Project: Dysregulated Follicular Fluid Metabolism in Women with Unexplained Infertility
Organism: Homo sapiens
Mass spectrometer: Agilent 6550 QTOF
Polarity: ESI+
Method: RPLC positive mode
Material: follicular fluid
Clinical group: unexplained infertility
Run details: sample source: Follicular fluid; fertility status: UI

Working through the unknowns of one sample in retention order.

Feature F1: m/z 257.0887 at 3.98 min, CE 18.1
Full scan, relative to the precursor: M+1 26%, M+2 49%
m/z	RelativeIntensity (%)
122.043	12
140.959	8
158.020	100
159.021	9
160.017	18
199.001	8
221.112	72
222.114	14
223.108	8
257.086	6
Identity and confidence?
Losses from the precursor: HCl to 221.112.

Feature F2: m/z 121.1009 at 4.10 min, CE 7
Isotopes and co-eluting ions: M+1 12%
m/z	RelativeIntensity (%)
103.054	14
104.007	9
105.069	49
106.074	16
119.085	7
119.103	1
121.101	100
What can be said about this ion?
Ion formula C9H13+; adduct and structure open. A better scan would help confirm this.
Peak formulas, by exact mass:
- 105.069 C8H9+ loss of CH4
- 121.101 C9H13+ (precursor)

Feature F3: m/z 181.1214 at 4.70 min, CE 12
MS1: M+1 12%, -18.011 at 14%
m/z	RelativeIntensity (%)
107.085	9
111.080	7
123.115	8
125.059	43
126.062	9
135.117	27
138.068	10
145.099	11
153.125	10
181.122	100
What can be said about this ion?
Ion formula C11H17O2+; adduct and structure open. A better scan would help confirm this.
Peak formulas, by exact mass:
- 107.085 C8H11+ loss of C3H6O2
- 111.080 C7H11O+ loss of C4H6O
- 123.115 C9H15+ loss of C2H2O2
- 125.059 C7H9O2+ loss of C4H8
- 135.117 C10H15+ loss of CH2O2
- 181.122 C11H17O2+ (precursor)
Ranked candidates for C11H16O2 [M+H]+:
- Dihydroactinidiolide, CC1(C)CCCC2(C)OC(=O)C=C12 23%
- jasmololone, CCC=CCC1=C(C)C(O)CC1=O 4%
- other 73%

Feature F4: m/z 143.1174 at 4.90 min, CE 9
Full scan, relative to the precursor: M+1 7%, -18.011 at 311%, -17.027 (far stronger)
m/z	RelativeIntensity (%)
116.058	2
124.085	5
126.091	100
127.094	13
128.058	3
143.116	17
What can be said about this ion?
Likely formula C7H14N2O ([M+H]+, ion C7H15N2O+).
Peak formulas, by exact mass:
- 126.091 C7H12NO+ loss of NH3
- 143.116 C7H15N2O+ (precursor)

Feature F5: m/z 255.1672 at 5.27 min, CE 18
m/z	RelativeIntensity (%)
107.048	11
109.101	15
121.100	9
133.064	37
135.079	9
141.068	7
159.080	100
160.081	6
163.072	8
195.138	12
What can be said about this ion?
Unknown.

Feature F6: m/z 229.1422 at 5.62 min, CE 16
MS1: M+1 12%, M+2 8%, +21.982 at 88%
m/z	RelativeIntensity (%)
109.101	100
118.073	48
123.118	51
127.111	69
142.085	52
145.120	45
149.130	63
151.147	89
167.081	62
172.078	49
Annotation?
Small ions: 151.147 C11H19+, 127.111 C8H15O+, 109.101 C8H13+.

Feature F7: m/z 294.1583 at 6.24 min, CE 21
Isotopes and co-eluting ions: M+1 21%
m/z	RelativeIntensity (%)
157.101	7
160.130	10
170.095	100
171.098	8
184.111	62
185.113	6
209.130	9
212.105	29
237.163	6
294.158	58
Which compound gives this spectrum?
[M+H]+ of C18H19N3O; best candidate, uncertain: ondansetron, Cc1nccn1CC1CCc2c(c3ccccc3n2C)C1=O. Likely class: Indoles and derivatives.
Peak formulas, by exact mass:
- 157.101 C12H13+ loss of C6H7N3O
- 170.095 C12H12N+ loss of C6H8N2O
- 184.111 C13H14N+ loss of C5H6N2O
- 212.105 C14H14NO+ loss of C4H6N2
- 294.158 C18H20N3O+ (precursor)
Ranked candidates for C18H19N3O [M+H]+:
- ondansetron, Cc1nccn1CC1CCc2c(c3ccccc3n2C)C1=O 68%
- other 32%

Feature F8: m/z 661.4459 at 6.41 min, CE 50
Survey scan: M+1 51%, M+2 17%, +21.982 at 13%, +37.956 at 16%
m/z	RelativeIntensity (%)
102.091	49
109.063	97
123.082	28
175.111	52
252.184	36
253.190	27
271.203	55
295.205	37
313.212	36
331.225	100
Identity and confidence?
Ion formula probably C42H61O6+. Likely class: Steroids and steroid derivatives. This ion alone may not settle the call.
Peak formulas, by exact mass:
- 109.063 C7H9O+
- 175.111 C12H15O+
- 271.203 C19H27O+
- 295.205 C21H27O+
- 331.225 C21H31O3+

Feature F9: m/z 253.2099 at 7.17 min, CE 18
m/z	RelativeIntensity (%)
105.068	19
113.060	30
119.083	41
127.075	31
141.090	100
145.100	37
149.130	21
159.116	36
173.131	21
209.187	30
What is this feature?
Unassigned.

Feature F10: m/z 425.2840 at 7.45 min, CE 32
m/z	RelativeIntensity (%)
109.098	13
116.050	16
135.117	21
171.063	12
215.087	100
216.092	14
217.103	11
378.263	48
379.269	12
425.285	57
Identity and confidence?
No confident match or formula.

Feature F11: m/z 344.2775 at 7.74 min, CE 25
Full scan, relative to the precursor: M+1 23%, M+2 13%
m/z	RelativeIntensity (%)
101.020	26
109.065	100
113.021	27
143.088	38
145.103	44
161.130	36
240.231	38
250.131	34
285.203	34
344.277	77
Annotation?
Ion formula probably C19H38NO4+. Some main peaks are unassigned, so the spectrum may be mixed.

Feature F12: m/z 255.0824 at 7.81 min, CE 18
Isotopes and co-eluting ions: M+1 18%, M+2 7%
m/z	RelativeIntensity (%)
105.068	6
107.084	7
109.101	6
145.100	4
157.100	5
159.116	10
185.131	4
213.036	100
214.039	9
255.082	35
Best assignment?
Losses from the precursor: C3H6 to 213.036. Tentative formulas, best first: C16H15OS+, score 0.79. The first would be C16H14OS as [M+H]+. Under C16H15OS+: main product ions: 213.036 C13H9OS+, 157.100 C12H13+, 107.084 C8H11+.

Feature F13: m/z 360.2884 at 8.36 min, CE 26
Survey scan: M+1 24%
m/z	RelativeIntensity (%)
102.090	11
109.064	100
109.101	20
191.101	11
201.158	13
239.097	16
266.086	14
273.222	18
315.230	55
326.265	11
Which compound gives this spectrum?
Ion formula probably C23H38NO2+. Likely class: Steroids and steroid derivatives.
Peak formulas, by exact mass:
- 102.090 C5H12NO+
- 109.064 C7H9O+
- 109.101 C8H13+
- 315.230 C21H31O2+ loss of C2H7N

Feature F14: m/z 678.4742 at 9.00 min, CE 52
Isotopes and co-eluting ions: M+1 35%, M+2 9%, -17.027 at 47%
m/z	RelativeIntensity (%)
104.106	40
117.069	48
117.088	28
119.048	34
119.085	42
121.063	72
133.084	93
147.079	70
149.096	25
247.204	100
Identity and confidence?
Small ions: 119.085 C9H11+, 117.069 C9H9+, 104.106 C5H14NO+. Possible markers: 104.106 (choline).

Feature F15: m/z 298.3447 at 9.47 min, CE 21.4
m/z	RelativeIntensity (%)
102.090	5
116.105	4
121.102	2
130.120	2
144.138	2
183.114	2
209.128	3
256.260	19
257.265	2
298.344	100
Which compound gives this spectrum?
Ion formula probably C20H44N+. The spectrum may be mixed.

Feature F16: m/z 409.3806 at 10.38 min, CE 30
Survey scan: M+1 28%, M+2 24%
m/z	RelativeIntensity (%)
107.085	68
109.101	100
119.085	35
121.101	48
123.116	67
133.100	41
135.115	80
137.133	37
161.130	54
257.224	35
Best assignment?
Ion formula probably C30H49+.
Peak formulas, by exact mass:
- 107.085 C8H11+
- 109.101 C8H13+
- 119.085 C9H11+
- 121.101 C9H13+
- 123.116 C9H15+
- 133.100 C10H13+
- 257.224 C19H29+ loss of C11H20

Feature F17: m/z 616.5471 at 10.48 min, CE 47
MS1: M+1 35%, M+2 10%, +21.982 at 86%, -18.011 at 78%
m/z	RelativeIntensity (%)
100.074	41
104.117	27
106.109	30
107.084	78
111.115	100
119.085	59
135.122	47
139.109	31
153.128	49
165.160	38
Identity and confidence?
Small ions: 119.085 C9H11+.

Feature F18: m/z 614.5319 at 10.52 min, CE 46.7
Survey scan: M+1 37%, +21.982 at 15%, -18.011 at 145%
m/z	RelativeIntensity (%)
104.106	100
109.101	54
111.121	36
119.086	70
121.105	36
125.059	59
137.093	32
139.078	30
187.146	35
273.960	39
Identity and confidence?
Small ions: 125.059 C7H9O2+, 109.101 C8H13+, 104.106 C5H14NO+. Possible markers: 104.106 (choline).

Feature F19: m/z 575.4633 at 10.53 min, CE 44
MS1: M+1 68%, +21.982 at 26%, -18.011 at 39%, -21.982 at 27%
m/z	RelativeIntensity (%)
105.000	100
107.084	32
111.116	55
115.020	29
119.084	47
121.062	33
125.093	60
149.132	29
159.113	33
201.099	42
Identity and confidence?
Small ions: 149.132 C11H17+, 111.116 C8H15+.

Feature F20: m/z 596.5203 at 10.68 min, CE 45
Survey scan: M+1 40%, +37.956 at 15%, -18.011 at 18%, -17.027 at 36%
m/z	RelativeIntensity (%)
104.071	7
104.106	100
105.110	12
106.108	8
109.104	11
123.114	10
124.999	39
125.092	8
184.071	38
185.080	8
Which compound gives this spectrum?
Small ions: 104.106 C5H14NO+, 104.071 C4H10NO2+. Possible markers: 104.106 (choline).

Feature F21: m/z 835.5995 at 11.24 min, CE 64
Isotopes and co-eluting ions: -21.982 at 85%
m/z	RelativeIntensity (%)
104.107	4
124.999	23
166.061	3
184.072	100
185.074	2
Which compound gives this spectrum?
Probably PC 40:6, C48H84NO8P, as [M+H]+. The selected precursor is its M+1 isotope peak.

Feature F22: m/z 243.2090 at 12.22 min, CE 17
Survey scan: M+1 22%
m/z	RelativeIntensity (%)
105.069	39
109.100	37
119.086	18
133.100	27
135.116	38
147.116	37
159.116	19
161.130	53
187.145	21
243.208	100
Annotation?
Ion formula C18H27+; adduct and structure open.
Peak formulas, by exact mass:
- 105.069 C8H9+ loss of C10H18
- 109.100 C8H13+ loss of C10H14
- 133.100 C10H13+ loss of C8H14
- 135.116 C10H15+ loss of C8H12
- 147.116 C11H15+ loss of C7H12
- 159.116 C12H15+ loss of C6H12
- 243.208 C18H27+ (precursor)

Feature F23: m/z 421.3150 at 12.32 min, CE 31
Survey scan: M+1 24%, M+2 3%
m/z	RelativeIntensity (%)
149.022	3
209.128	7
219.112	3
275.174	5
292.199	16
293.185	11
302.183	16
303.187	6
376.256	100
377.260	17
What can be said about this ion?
Losses from the precursor: C2H7N to 376.256. Tentative formulas, best first: C23H41N4O3+, score 0.69. The first would be C23H40N4O3 as [M+H]+. Under C23H41N4O3+: assigned ions: 376.256 C21H34N3O3+, 293.185 C16H25N2O3+, 292.199 C16H26N3O2+, 275.174 C16H23N2O2+, 209.128 C11H17N2O2+.

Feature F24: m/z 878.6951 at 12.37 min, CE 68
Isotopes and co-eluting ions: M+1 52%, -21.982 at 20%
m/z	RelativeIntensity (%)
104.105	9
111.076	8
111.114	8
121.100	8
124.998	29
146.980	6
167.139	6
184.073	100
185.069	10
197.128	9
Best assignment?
Ion formula probably C50H98NNaO7P+. This ion alone may not settle the call.
Peak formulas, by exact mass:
- 104.105 C5H14NO+
- 121.100 C9H13+
- 146.980 C2H5NaO4P+
- 167.139 C9H20NaO+

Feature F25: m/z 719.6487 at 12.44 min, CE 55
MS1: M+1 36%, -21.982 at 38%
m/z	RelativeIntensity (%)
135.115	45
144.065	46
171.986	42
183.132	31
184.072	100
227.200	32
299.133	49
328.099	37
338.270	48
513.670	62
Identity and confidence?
Small ions: 144.065 C6H10NO3+.

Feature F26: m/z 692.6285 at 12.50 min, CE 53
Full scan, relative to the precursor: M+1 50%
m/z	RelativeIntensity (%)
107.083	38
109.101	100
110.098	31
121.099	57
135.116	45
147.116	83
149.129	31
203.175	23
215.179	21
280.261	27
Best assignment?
Ion formula probably C47H82NO2+.
Peak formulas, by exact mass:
- 109.101 C8H13+
- 121.099 C9H13+
- 135.116 C10H15+
- 147.116 C11H15+
- 280.261 C18H34NO+

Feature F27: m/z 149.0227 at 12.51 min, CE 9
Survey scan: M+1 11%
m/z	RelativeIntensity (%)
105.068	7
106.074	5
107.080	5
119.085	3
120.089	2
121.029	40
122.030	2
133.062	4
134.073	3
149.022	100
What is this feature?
Ion formula probably C8H5O3+. May be an in-source fragment.
Peak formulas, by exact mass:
- 121.029 C7H5O2+ loss of CO
- 149.022 C8H5O3+ (precursor)

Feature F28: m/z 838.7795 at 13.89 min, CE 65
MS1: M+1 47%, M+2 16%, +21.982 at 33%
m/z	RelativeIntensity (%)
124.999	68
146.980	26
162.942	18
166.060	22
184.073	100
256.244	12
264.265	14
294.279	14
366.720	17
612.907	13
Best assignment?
Unknown.

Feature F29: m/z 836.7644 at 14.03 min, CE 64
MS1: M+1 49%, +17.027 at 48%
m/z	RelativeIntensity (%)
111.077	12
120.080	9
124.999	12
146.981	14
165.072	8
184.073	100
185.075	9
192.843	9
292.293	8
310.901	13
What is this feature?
Small ions: 120.080 C8H10N+.

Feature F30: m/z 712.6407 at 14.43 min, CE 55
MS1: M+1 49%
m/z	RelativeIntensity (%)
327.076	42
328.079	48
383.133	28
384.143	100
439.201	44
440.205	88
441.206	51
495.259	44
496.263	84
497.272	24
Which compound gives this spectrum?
Ion formula probably C43H86NO6+. Some main peaks are unassigned, so the spectrum may be mixed.

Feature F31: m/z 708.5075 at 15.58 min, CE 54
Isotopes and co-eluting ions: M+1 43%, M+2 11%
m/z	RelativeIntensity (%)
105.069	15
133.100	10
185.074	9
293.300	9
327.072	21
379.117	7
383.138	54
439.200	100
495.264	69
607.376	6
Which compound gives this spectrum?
Small ions: 133.100 C10H13+, 105.069 C8H9+.

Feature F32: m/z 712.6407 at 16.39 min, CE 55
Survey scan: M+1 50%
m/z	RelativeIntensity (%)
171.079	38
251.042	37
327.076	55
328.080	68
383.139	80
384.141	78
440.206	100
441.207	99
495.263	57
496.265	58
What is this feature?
Ion formula probably C43H86NO6+. Some main peaks are unassigned, so the spectrum may be mixed.

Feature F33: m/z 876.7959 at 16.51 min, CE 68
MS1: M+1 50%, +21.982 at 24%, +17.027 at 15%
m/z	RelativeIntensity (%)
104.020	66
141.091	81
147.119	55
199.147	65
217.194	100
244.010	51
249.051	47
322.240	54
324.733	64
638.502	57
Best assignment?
Unknown.

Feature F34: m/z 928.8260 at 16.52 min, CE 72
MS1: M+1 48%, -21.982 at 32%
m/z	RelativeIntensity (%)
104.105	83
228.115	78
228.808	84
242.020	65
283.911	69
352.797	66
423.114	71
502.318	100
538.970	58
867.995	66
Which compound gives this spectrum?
Ion formula probably C59H110NO6+. Some main peaks are unassigned, so the spectrum may be mixed.

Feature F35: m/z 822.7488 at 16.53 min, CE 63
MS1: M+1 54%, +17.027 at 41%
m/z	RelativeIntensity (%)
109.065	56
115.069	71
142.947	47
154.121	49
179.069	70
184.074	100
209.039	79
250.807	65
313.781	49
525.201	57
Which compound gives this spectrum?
Small ions: 109.065 C7H9O+.

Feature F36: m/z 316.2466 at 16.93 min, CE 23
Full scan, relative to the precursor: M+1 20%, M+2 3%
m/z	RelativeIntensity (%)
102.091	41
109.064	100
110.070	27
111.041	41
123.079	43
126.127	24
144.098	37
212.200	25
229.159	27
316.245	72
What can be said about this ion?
Ion formula probably C17H34NO4+.
